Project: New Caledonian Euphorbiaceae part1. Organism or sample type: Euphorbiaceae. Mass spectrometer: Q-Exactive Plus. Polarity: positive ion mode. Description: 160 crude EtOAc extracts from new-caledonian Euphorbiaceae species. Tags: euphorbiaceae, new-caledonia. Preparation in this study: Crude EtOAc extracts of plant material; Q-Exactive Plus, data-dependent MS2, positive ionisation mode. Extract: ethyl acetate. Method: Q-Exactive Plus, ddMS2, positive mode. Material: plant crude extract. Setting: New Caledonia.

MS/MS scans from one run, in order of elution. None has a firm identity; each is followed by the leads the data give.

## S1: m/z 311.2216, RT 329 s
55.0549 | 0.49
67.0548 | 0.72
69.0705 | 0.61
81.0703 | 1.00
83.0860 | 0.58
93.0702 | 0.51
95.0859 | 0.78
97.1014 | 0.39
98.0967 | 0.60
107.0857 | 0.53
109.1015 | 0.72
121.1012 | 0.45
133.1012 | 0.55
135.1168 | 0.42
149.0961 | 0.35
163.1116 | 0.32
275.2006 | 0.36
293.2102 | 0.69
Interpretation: Low-mass fragments fit 135.1168 C10H15+, 133.1012 C10H13+, 109.1015 C8H13+, 107.0857 C8H11+, 98.0967 C6H12N+, 97.1014 C7H13+, 95.0859 C7H11+, 93.0702 C7H9+, 83.0860 C6H11+, 81.0703 C6H9+, 69.0705 C5H9+, 67.0548 C5H7+, 55.0549 C4H7+.

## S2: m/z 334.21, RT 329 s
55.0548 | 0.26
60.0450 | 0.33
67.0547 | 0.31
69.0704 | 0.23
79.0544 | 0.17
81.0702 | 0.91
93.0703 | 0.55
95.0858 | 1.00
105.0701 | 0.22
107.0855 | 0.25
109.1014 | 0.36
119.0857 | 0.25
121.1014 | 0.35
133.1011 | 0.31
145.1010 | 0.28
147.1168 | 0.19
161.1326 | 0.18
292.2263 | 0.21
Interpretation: Low-mass fragments fit 161.1326 C12H17+, 147.1168 C11H15+, 133.1011 C10H13+, 119.0857 C9H11+, 109.1014 C8H13+, 107.0855 C8H11+, 105.0701 C8H9+, 95.0858 C7H11+, 93.0703 C7H9+, 81.0702 C6H9+, 79.0544 C6H7+, 69.0704 C5H9+, 67.0547 C5H7+, 60.0450 C2H6NO+, 55.0548 C4H7+.

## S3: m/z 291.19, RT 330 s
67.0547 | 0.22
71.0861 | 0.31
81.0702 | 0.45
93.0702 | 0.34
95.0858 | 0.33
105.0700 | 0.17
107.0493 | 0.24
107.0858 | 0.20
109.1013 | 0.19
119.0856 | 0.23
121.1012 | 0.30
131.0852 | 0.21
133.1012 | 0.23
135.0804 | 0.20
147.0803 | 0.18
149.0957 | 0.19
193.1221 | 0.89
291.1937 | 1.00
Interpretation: Low-mass fragments fit 133.1012 C10H13+, 131.0852 C10H11+, 119.0856 C9H11+, 109.1013 C8H13+, 107.0858 C8H11+, 105.0700 C8H9+, 95.0858 C7H11+, 93.0702 C7H9+, 81.0702 C6H9+, 71.0861 C5H11+, 67.0547 C5H7+.

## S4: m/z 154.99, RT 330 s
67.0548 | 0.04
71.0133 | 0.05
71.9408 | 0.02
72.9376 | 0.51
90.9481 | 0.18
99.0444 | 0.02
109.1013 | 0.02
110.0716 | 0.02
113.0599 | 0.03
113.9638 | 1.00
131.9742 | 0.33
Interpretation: Reads as inorganic or metal-containing ion.

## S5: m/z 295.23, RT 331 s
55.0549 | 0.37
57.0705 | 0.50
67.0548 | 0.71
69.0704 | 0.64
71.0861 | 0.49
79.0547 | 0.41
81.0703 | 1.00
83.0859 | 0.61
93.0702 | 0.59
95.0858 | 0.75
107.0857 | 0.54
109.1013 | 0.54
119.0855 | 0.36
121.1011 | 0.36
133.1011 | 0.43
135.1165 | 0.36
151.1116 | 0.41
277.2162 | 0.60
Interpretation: Low-mass fragments fit 95.0858 C7H11+, 93.0702 C7H9+, 83.0859 C6H11+, 81.0703 C6H9+, 79.0547 C6H7+, 71.0861 C5H11+, 69.0704 C5H9+, 67.0548 C5H7+, 57.0705 C4H9+, 55.0549 C4H7+.

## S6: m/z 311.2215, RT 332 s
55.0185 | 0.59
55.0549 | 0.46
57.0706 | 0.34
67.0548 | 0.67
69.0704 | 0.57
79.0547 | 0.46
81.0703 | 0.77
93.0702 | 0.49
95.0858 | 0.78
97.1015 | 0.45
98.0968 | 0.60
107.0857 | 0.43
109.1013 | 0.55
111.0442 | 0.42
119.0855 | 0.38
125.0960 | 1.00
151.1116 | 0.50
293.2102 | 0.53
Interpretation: Low-mass fragments fit 119.0855 C9H11+, 111.0442 C6H7O2+, 109.1013 C8H13+, 107.0857 C8H11+, 98.0968 C6H12N+, 97.1015 C7H13+, 95.0858 C7H11+, 93.0702 C7H9+, 81.0703 C6H9+, 79.0547 C6H7+, 69.0704 C5H9+, 67.0548 C5H7+, 57.0706 C4H9+, 55.0549 C4H7+, 55.0185 C3H3O+.

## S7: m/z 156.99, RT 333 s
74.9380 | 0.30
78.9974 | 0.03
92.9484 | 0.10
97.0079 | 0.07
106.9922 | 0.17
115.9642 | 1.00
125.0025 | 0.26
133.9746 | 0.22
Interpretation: Reads as inorganic or metal-containing ion. A better scan would help confirm this.

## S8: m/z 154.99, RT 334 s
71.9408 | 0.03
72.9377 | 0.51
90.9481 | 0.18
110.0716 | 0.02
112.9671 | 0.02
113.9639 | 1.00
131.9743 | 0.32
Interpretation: Reads as inorganic or metal-containing ion.

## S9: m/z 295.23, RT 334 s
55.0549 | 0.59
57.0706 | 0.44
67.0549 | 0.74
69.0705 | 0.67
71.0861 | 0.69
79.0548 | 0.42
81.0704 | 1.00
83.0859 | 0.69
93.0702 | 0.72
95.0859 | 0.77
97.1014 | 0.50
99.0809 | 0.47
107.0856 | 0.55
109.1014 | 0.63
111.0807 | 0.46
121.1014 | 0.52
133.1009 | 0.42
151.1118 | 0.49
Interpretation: Low-mass fragments fit 95.0859 C7H11+, 93.0702 C7H9+, 83.0859 C6H11+, 81.0704 C6H9+, 79.0548 C6H7+, 71.0861 C5H11+, 69.0705 C5H9+, 67.0549 C5H7+, 57.0706 C4H9+, 55.0549 C4H7+.

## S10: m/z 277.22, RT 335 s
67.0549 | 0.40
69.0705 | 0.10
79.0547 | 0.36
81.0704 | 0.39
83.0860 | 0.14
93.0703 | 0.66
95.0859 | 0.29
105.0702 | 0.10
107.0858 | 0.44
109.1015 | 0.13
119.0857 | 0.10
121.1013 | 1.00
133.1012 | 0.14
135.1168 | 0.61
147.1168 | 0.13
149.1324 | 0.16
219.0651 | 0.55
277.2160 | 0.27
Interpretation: Low-mass fragments fit 69.0705 C5H9+, 67.0549 C5H7+.

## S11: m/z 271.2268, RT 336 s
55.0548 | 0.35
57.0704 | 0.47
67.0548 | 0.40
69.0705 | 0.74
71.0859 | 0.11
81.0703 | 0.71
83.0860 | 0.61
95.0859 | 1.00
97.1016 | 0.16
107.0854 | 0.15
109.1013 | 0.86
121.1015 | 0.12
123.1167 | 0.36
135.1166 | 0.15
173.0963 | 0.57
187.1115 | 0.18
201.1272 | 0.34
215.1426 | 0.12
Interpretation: Low-mass fragments fit 123.1167 C9H15+, 109.1013 C8H13+, 97.1016 C7H13+, 95.0859 C7H11+, 83.0860 C6H11+, 81.0703 C6H9+, 71.0859 C5H11+, 69.0705 C5H9+, 67.0548 C5H7+, 57.0704 C4H9+, 55.0548 C4H7+.

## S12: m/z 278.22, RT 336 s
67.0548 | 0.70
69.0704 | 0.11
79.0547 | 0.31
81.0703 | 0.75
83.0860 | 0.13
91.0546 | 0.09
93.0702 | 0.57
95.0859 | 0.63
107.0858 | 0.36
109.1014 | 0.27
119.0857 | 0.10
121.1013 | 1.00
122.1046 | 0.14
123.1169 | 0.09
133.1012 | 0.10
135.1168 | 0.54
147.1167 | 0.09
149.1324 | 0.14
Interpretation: Ion formula probably C18H29O2+. The selected precursor is its M+1 isotope peak.

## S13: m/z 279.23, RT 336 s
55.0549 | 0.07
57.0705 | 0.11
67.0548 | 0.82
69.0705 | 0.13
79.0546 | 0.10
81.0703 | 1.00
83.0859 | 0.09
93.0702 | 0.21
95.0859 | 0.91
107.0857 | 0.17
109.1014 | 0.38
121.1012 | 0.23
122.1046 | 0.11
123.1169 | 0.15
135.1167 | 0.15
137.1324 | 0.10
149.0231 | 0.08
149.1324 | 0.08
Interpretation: Low-mass fragments fit 149.1324 C11H17+, 137.1324 C10H17+, 135.1167 C10H15+, 123.1169 C9H15+, 83.0859 C6H11+, 79.0546 C6H7+, 69.0705 C5H9+, 67.0548 C5H7+, 57.0705 C4H9+, 55.0549 C4H7+.

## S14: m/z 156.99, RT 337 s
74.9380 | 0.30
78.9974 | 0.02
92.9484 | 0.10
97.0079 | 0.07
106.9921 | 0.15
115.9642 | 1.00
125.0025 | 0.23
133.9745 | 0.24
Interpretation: Reads as inorganic or metal-containing ion. A better scan would help confirm this.

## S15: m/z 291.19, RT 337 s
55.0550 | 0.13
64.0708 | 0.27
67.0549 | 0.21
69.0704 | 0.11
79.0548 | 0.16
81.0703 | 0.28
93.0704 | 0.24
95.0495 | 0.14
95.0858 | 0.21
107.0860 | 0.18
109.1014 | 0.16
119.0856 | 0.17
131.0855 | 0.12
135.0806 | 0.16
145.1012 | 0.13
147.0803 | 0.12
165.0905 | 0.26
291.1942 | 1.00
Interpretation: Low-mass fragments fit 145.1012 C11H13+, 131.0855 C10H11+, 119.0856 C9H11+, 109.1014 C8H13+, 107.0860 C8H11+, 95.0858 C7H11+, 93.0704 C7H9+, 81.0703 C6H9+, 79.0548 C6H7+, 69.0704 C5H9+, 67.0549 C5H7+, 55.0550 C4H7+.
